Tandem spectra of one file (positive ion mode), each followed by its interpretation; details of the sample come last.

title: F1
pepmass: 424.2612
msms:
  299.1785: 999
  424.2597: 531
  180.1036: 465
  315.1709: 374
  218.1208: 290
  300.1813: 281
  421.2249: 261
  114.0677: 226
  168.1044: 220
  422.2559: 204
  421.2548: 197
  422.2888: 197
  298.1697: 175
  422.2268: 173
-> Low-mass fragments fit 168.1044 C9H14NO2+. RT 4.2 min.

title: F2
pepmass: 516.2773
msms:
  516.2778: 999  # C27H43NNaO5S+ precursor
  396.3280: 286  # C25H43NNaO+ (loss of C2O4S)
  180.1039: 112  # C10H14NO2+
  397.3320: 88
  213.1256: 19  # C13H18NaO+
  389.1197: 17
  181.1073: 12
  398.3355: 11
  418.3078: 9
  162.1308: 8
  126.0927: 8
  514.2927: 7
  98.0974: 6
  436.3242: 6
-> C27H43NNaO5S+; most likely C27H43NO5S as [M+Na]+. No structure assigned. RT 4.2 min.

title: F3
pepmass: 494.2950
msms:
  414.3385: 999  # C27H44NO2+ (loss of SO3)
  396.3280: 538  # C27H42NO+ (loss of H2O4S)
  415.3420: 329
  494.2951: 186  # C27H44NO5S+ precursor
  397.3313: 172
  416.3452: 44
  398.3347: 23
-> C27H44NO5S+; most likely C27H43NO5S as [M+H]+. No structure assigned. RT 4.2 min.

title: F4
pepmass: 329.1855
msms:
  329.1861: 999  # C17H26N2NaO3+ precursor
  182.1190: 141  # C10H16NO2+ (loss of C7H10NNaO)
  148.0745: 110  # C7H11NNaO+ (loss of C10H15NO2)
  122.0976: 100  # C8H12N+
  256.0873: 94
  238.0774: 84
  183.1221: 56
  220.0668: 44
  204.1016: 34  # C10H15NNaO2+ (loss of C7H11NO)
  257.0905: 34
  239.0808: 32
  123.1012: 29
  209.1196: 25  # C12H17O3+ (loss of C5H9N2Na)
  247.1827: 23  # C15H23N2O+ (loss of C2H3NaO2)
-> Tentative composition C17H26N2NaO3+. RT 4.3 min.

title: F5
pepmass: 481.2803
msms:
  315.2341: 999  # C21H31O2+ (loss of C5H10O6)
  187.1498: 619  # C14H19+
  309.1865: 599
  375.2544: 575  # C23H35O4+ (loss of C3H6O4)
  243.1394: 526  # C16H19O2+
  327.1971: 488
  385.2370: 486
  161.1337: 482  # C12H17+
  369.2084: 439  # C23H29O4+ (loss of C3H12O4)
  233.1561: 434  # C15H21O2+
  145.1024: 428  # C11H13+
  180.1030: 426
  173.1340: 425  # C13H17+
  339.2330: 418  # C23H31O2+ (loss of C3H10O6)
-> Tentative composition C26H41O8+. RT 4.1 min.

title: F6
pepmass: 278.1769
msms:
  278.1771: 999  # C16H24NO3+ precursor
  86.0975: 803  # C5H12N+ (piece *N1CCCCC1)
  168.1398: 742  # C10H18NO+ (piece *CCCCC(=O)N1CCCCC1)
  149.0610: 697  # C9H9O2+ (loss of C7H15NO)
  112.0765: 577  # C6H10NO+ (piece *C(=O)N1CCCCC1)
  131.0505: 339  # C9H7O+ (loss of C7H17NO2)
  123.0446: 331  # C7H7O2+ (piece *Cc1ccc(O)c(O)c1)
  193.0865: 201  # C11H13O3+ (piece *C(=O)CCCCc1ccc(O)c(O)c1)
  147.0825: 173  # C10H11O+ (loss of C6H13NO2)
  133.0653: 109  # C9H9O+ (loss of C7H15NO2)
  169.1430: 94
  260.1658: 94  # C16H22NO2+ (loss of H2O)
  69.0715: 77  # C5H9+
  103.0556: 77  # C8H7+ (loss of C8H17NO3)
-> [M+H]+ of C16H23NO3, probably O=C(CCCCc1ccc(O)c(O)c1)N1CCCCC1. RT 4.3 min.
Structure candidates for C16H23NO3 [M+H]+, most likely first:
O=C(CCCCc1ccc(O)c(O)c1)N1CCCCC1: 75%
something else: 25%

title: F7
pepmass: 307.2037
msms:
  182.1194: 999  # C10H16NO2+ (loss of C7H11NO)
  122.0976: 779  # C8H12N+ (loss of C9H15NO3)
  247.1826: 161  # C15H23N2O+ (loss of C2H4O2)
  164.1087: 143  # C10H14NO+ (loss of C7H13NO2)
  183.1226: 90
  126.0925: 81  # C7H12NO+ (loss of C10H15NO2)
  123.1016: 70
  83.0865: 52  # C6H11+
  136.1135: 41  # C9H14N+ (loss of C8H13NO3)
  108.0816: 29
  109.0895: 23
  165.0935: 20
-> Tentative composition C17H27N2O3+. RT 4.3 min.

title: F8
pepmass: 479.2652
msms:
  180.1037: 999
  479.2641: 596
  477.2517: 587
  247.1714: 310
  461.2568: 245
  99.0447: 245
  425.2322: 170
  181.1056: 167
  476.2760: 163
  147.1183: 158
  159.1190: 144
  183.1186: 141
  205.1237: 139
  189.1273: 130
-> Tentative composition C26H39O8+. A better scan would help confirm this. RT 4.2 min.

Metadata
Organism: Homo sapiens
Instrument: impact
This injection: method: C18 RP-UHPLC, positive mode, Bruker Maxis Impact; material: Stool
Title: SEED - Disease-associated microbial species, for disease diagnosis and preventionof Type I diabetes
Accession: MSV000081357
